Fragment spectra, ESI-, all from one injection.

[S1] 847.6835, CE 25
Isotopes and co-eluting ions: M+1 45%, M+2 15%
106.8862 63
168.0430 90
255.2326 695 C16H31O2-
279.2326 999 C18H31O2-
281.2503 86
301.2187 75
787.6702 96
C55H91O6-; most likely C55H92O6 as [M-H]-. No structure assigned. RT 936 s.

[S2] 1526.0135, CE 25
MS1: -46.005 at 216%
81.2935 207
152.9951 330 C3H6O5P-
176.8816 248
227.2489 202
231.0646 207 C6H16O7P-
259.1690 240
271.9223 220
279.2333 999 C18H31O2-
309.2793 297 C20H37O2-
415.2275 298 C28H31O3-
449.2764 233 C22H41O9-
Tentative composition C87H147O17P2-. RT 939 s.

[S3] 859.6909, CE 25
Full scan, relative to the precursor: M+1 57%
113.7398 76
168.0420 147 C4H11NO4P-
217.2794 75
351.8828 82
799.6678 999 C46H92N2O6P- loss of C2H4O2
The ion is C48H96N2O8P-. Class: Organic phosphoric acids and derivatives. RT 943 s.

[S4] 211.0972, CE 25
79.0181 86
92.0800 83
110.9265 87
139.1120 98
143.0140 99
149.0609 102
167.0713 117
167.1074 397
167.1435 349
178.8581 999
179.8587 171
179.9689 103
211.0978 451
Precursor loses CO2 to 167.1074. The spectrum may be mixed. RT 944 s.

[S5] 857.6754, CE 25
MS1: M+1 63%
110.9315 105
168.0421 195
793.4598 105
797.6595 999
Tentative composition C48H94N2O8P-. RT 946 s.

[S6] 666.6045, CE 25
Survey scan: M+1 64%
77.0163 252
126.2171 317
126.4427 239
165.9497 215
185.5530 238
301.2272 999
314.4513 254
The ion is C41H80NO5-. A better scan would help confirm this. Some main peaks are unassigned, so the spectrum may be mixed. RT 947 s.

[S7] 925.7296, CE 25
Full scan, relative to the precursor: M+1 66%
279.2329 999 C18H31O2-
281.2485 479 C18H33O2-
301.2046 71
301.2473 34
C61H97O6-; most likely C61H98O6 as [M-H]-. No structure assigned. Class: Glycerolipids. RT 950 s.

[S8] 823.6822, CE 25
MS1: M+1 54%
96.3517 125
132.5783 107
144.2719 119
255.2329 999 C16H31O2-
328.7469 147
600.1111 152
Tentative composition C53H91O6-. RT 961 s.

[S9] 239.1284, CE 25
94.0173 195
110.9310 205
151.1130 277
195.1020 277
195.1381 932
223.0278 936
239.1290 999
Precursor loses CO2 to 195.1381. The spectrum may be mixed. RT 965 s.

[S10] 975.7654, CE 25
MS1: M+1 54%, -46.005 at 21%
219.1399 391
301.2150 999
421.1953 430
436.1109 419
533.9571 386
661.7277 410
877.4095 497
Tentative composition C62H103O8-. RT 977 s.

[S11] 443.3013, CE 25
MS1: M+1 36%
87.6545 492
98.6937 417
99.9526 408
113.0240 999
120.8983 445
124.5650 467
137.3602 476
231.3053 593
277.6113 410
Tentative composition C24H43O7-. Some main peaks are unassigned, so the spectrum may be mixed. RT 992 s.

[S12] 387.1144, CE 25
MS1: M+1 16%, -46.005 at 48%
77.0862 231
77.1348 212
280.6910 245
341.1087 999 C12H21O11- loss of CH2O2
The ion is C13H23O13-. RT 996 s.

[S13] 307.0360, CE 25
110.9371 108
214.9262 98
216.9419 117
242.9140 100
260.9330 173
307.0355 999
Reads as inorganic or metal-containing ion. The spectrum may be mixed. RT 996 s.

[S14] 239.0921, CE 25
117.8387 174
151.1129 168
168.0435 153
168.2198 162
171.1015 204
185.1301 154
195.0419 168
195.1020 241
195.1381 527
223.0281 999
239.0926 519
No annotation. The spectrum may be mixed. RT 1003 s.

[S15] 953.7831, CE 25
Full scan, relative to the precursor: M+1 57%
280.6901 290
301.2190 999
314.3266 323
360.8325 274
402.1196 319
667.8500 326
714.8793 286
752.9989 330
Tentative composition C60H105O8-. Some main peaks are unassigned, so the spectrum may be mixed. RT 1009 s.

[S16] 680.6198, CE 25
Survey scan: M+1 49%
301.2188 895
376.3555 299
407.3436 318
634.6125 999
Tentative composition C42H82NO5-. RT 1015 s.

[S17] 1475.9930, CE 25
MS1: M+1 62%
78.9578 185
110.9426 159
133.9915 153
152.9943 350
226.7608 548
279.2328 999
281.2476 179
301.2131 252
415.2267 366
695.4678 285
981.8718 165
Tentative composition C83H145O17P2-. A better scan would help confirm this. RT 1037 s.

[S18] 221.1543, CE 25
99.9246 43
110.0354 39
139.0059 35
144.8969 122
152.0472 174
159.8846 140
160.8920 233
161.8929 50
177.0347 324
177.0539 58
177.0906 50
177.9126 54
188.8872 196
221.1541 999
Tentative composition C14H21O2-. Possibly formed in the source. The spectrum may be mixed. RT 1044 s.

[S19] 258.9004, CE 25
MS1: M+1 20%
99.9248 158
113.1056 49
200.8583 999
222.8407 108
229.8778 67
Reads as inorganic or metal-containing ion. RT 1053 s.

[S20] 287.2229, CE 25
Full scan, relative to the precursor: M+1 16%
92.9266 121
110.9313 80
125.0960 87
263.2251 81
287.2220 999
Tentative composition C16H31O4-. This ion alone may not settle the call. RT 1054 s.

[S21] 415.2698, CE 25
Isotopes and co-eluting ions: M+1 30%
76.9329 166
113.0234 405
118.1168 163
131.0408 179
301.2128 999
Tentative composition C22H39O7-. A better scan would help confirm this. Some main peaks are unassigned, so the spectrum may be mixed. RT 1064 s.

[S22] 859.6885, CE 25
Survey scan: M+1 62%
83.9762 68
108.9247 78
161.9444 64
168.0449 87 C11H6NO-
262.1730 70
323.2572 80
380.7807 77
475.2674 83
799.6681 999 C46H92N2O6P- loss of C2H4O2
A weak lead: PE-Cer 44:1;O2, C46H93N2O6P, [M+CH3COO]-. A better scan would help confirm this. RT 1064 s.

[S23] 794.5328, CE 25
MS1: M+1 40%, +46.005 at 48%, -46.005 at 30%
83.9513 72
119.0422 69
255.2325 261 C16H31O2-
259.2444 79
262.7191 67
279.2326 317 C18H31O2-
281.2475 314 C18H33O2-
283.2649 416 C18H35O2-
301.2066 147
301.2436 136
303.2330 999 C20H31O2-
742.5295 74
744.5540 117
794.5393 125 precursor
Tentative composition C44H77NO9P-. RT 1070 s.

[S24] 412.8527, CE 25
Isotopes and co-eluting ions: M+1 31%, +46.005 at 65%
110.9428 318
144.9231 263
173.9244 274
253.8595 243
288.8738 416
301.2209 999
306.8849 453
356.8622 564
Reads as inorganic or metal-containing ion. RT 1100 s.

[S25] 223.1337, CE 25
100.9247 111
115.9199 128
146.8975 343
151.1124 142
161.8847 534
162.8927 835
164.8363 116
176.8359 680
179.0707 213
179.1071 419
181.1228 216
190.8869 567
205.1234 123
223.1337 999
Unknown. The spectrum may be mixed. RT 1124 s.

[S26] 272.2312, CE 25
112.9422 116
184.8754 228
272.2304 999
The ion is C16H31O3-. The selected precursor is its M+1 isotope peak. The spectrum may be mixed. RT 1125 s.

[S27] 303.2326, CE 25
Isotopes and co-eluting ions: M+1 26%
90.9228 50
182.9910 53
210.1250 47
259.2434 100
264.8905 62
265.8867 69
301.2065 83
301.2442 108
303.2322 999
Tentative composition C20H31O2-. A better scan would help confirm this. RT 1127 s.

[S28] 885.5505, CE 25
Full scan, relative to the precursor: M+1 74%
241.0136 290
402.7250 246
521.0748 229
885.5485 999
C47H82O13P-; most likely C47H83O13P as [M-H]-. No structure assigned. RT 1134 s.

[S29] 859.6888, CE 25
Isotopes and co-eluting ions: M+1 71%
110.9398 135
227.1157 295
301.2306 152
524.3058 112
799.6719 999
The ion is C48H96N2O8P-. A better scan would help confirm this. RT 1137 s.

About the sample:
Mass spectrometer: Thermo Q Exactive Plus Orbitrap
Study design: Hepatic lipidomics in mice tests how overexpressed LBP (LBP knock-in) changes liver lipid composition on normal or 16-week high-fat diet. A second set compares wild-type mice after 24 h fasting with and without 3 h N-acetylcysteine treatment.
Preparation in this study: Liver lipids extracted by MTBE/methanol/water, dried under nitrogen; reversed-phase C18 UPLC; Q Exactive Plus, positive and negative ESI, MS1 200-1800, HCD MS2; LipidSearch identification.
Sample metadata: run type: pooled QC; method: negative mode, reversed phase C18; chromatography: Reversed phase; ACQUITY UPLC CSH C18 (100 x 2.1mm,1.7um); material: Liver
Dataset: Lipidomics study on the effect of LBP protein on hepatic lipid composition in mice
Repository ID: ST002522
